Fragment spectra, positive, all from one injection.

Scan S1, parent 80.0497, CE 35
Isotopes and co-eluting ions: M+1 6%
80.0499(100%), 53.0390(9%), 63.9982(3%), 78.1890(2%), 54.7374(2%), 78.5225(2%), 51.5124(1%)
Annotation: Ion formula C5H6N+; adduct and structure open. Possibly formed in the source. Elutes at 1097 s.

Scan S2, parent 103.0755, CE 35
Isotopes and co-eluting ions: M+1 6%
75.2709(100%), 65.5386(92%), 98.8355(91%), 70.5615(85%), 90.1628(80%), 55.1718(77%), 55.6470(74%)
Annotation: Ion formula C5H11O2+; adduct and structure open. A better scan would help confirm this. Some main peaks are unassigned, so the spectrum may be mixed. Elutes at 1088 s.

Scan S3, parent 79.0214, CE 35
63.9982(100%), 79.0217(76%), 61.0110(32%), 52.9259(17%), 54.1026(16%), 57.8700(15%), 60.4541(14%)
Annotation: [M+H]+ of C2H6OS; a weak lead is Dimethyl sulfoxide, C[S+](C)[O-] or something close to it. Elutes at 1085 s.
Possible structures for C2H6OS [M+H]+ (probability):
  Dimethyl sulfoxide, C[S+](C)[O-], p=0.34
  2-Mercaptoethanol, OCCS, p=0.16
  1-sulfanylethanol, CC(O)S, p=0.05
  CC[SH]=O, p=0.04
  none of these, p=0.41
Annotated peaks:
  61.0110 = C2H5S+
  79.0217 = precursor

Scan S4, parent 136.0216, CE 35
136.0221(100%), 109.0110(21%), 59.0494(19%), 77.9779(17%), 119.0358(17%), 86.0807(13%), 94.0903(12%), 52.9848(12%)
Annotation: Tentative composition C7H6NS+. The spectrum may be mixed. Elutes at 1091 s.

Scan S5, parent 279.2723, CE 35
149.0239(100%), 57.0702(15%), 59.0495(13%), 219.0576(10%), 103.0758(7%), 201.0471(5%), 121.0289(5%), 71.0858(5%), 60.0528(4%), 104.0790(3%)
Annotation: Ion formula C15H36NO3+; adduct and structure open. What was isolated is the M+1 isotope of that ion. The spectrum may be mixed. Elutes at 1094 s.

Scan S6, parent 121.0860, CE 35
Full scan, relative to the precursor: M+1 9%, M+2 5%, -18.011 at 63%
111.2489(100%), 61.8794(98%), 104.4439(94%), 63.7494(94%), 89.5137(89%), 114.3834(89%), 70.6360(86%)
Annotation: Tentative composition C5H13O3+. A better scan would help confirm this. Some main peaks are unassigned, so the spectrum may be mixed. Elutes at 1087 s.

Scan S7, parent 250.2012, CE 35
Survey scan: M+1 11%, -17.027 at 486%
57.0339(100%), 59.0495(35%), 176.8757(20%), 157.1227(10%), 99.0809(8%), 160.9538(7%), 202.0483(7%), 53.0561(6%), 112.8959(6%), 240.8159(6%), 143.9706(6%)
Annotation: Tentative composition C12H28NO4+. Elutes at 1092 s.
Possible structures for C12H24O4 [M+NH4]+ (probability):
  C=CCOCC(C)OCC(C)OCC(C)O, p=0.31
  2-[2-(2-prop-2-enoxypropoxy)propoxy]propan-1-ol, C=CCOC(C)COC(C)COC(C)CO, p=0.05
  none of these, p=0.64
Annotated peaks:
  57.0339 = C3H5O+
  59.0495 = C3H7O+
  99.0809 = C6H11O+
  157.1227 = C9H17O2+

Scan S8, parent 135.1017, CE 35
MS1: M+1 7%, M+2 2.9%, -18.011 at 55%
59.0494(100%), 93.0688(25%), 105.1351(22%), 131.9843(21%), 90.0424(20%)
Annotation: Likely formula C6H14O3 ([M+H]+, ion C6H15O3+). Elutes at 1086 s.
Possible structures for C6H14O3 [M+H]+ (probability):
  1,2,6-Hexanetriol, OCCCCC(O)CO, p=0.38
  Diglyme, COCCOCCOC, p=0.15
  poly(propylene glycol) macromolecule, CC(O)COC(C)CO, p=0.08
  none of these, p=0.39
Annotated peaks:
  59.0494 = C3H7O+

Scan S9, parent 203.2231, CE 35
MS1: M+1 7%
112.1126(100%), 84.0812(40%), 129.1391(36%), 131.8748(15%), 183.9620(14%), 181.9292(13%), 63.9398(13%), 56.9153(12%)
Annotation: Ion formula C10H27N4+; adduct and structure open. Some main peaks are unassigned, so the spectrum may be mixed. Elutes at 1096 s.

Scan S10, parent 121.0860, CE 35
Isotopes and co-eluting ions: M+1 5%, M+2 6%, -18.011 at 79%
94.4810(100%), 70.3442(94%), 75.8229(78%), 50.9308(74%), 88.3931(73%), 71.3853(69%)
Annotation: Ion formula C5H13O3+; adduct and structure open. This ion alone may not settle the call. Some main peaks are unassigned, so the spectrum may be mixed. Elutes at 1092 s.

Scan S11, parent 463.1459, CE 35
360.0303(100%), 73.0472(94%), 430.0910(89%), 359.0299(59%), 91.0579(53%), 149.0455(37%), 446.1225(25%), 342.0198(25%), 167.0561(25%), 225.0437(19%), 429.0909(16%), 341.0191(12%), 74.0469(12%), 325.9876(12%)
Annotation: Reads as siloxane background ion. Elutes at 1090 s.

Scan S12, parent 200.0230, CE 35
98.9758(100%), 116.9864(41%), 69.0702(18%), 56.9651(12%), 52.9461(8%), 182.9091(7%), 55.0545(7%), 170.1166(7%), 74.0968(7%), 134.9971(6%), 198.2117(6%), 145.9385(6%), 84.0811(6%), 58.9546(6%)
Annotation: Reads as inorganic or metal-containing ion. Elutes at 1087 s.

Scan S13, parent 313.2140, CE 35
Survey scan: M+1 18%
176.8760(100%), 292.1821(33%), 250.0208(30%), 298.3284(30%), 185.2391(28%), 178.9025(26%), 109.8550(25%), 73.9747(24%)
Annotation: Ion formula C16H34KO3+; adduct and structure open. This ion alone may not settle the call. Some main peaks are unassigned, so the spectrum may be mixed. Elutes at 1087 s.

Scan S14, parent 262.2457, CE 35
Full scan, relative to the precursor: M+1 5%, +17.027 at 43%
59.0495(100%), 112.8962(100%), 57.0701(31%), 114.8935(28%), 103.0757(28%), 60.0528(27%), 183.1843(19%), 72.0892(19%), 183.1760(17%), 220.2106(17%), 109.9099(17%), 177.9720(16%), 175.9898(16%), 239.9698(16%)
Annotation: Ion formula C15H33O3+; adduct and structure open. What was isolated is the M+1 isotope of that ion. Elutes at 1092 s.

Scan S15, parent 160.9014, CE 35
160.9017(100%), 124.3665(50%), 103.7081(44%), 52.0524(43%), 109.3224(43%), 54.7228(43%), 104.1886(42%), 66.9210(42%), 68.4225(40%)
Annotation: Reads as inorganic or metal-containing ion. A better scan would help confirm this. Elutes at 1094 s.

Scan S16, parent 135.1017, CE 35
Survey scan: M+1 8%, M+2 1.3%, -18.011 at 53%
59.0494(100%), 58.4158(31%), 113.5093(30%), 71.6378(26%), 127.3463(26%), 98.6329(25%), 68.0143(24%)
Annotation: Ion formula C6H15O3+; adduct and structure open. A better scan would help confirm this. Some main peaks are unassigned, so the spectrum may be mixed. Elutes at 1095 s.

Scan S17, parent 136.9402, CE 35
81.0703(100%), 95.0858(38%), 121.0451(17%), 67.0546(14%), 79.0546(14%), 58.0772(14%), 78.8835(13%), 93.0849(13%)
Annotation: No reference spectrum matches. No confident formula. The spectrum may be mixed. Elutes at 1096 s.

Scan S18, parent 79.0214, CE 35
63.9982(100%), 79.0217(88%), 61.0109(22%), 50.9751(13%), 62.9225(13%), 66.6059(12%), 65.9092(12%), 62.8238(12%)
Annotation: [M+H]+ of C2H6OS; probably Dimethyl sulfoxide, C[S+](C)[O-] or a near isomer. Elutes at 1091 s.
Possible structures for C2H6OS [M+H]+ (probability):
  Dimethyl sulfoxide, C[S+](C)[O-], p=0.49
  2-Mercaptoethanol, OCCS, p=0.13
  none of these, p=0.38
Annotated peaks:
  61.0109 = C2H5S+
  79.0217 = precursor

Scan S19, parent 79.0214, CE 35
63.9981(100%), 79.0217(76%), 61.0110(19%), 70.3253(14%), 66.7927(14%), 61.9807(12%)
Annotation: Likely formula C2H6OS ([M+H]+, ion C2H7OS+). Elutes at 1096 s.
Possible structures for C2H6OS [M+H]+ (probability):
  Dimethyl sulfoxide, C[S+](C)[O-], p=0.10
  2-Mercaptoethanol, OCCS, p=0.03
  none of these, p=0.87
Annotated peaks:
  61.0110 = C2H5S+
  79.0217 = precursor

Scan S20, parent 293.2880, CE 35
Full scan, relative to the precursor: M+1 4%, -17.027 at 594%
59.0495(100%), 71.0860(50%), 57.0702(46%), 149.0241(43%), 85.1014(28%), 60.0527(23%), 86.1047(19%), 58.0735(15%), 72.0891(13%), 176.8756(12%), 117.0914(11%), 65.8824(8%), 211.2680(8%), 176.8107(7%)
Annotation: Likely formula C16H34O3 ([M+NH4]+, ion C16H38NO3+). What was isolated is the M+1 isotope of that ion. Elutes at 1094 s.

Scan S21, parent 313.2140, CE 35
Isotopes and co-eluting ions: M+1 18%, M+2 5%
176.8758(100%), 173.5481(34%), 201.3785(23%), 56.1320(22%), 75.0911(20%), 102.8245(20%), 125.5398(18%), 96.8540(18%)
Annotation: Ion formula C16H34KO3+; adduct and structure open. This ion alone may not settle the call. Some main peaks are unassigned, so the spectrum may be mixed. Elutes at 1082 s.

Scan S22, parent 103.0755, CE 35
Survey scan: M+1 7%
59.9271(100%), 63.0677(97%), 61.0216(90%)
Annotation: Tentative composition C5H11O2+. Possibly formed in the source. Some main peaks are unassigned, so the spectrum may be mixed. Elutes at 1094 s.

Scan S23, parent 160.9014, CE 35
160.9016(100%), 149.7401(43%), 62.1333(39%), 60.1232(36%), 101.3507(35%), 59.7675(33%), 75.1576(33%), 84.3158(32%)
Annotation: Reads as inorganic or metal-containing ion. A better scan would help confirm this. Elutes at 1083 s.

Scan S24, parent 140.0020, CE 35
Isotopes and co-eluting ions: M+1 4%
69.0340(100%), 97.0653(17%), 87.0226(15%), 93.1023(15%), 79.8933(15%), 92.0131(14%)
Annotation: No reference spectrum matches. No confident formula. Elutes at 1087 s.

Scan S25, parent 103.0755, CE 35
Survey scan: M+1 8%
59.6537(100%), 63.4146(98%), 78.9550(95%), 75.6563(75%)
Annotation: Ion formula C5H11O2+; adduct and structure open. A better scan would help confirm this. Some main peaks are unassigned, so the spectrum may be mixed. Elutes at 1083 s.

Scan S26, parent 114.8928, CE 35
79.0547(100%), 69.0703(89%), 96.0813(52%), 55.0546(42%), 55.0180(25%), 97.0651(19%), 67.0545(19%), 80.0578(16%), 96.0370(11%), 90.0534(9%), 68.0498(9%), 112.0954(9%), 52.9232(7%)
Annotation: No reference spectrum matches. No confident formula. The spectrum may be mixed. Elutes at 1082 s.

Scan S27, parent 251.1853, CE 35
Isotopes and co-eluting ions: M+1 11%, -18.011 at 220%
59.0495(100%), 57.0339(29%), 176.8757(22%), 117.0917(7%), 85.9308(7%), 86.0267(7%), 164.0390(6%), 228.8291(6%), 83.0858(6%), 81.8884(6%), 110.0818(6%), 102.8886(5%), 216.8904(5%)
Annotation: Likely formula C12H26O5 ([M+H]+, ion C12H27O5+). A better scan would help confirm this. Elutes at 1088 s.
Possible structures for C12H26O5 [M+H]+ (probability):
  Tetrapropylene glycol, CC(O)COC(C)COC(C)COC(C)CO, p=0.47
  CC(O)COC(C)COCC(C)OCC(C)O, p=0.05
  1-[2-[2-(2-hydroxypropoxy)propoxy]propoxy]propan-2-ol, CC(O)COCC(C)OCC(C)OCC(C)O, p=0.05
  CC(O)COCC(C)OC(C)COCC(C)O, p=0.04
  none of these, p=0.39
Annotated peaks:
  57.0339 = C3H5O+
  59.0495 = C3H7O+
  83.0858 = C6H11+
  117.0917 = C6H13O2+

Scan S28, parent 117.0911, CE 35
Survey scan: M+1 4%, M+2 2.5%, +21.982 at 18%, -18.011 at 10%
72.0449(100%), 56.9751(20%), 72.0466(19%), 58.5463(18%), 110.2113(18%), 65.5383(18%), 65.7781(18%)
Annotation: Likely formula C6H12O2 ([M+H]+, ion C6H13O2+). Some main peaks are unassigned, so the spectrum may be mixed. Elutes at 1088 s.

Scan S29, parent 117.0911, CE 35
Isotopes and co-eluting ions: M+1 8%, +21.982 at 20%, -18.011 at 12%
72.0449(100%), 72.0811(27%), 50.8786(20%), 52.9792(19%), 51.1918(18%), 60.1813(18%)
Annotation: Likely formula C6H12O2 ([M+H]+, ion C6H13O2+). Some main peaks are unassigned, so the spectrum may be mixed. Elutes at 1094 s.

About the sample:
Organism or sample type: Vibrio cholerae
Instrument: Thermo Fusion Orbitrap
Study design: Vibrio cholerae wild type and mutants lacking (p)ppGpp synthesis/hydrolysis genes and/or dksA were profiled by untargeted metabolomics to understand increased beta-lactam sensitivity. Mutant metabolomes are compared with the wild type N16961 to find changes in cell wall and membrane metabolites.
Strain: N16961 background
Method: hilic pos
Material: bacterial cells
Run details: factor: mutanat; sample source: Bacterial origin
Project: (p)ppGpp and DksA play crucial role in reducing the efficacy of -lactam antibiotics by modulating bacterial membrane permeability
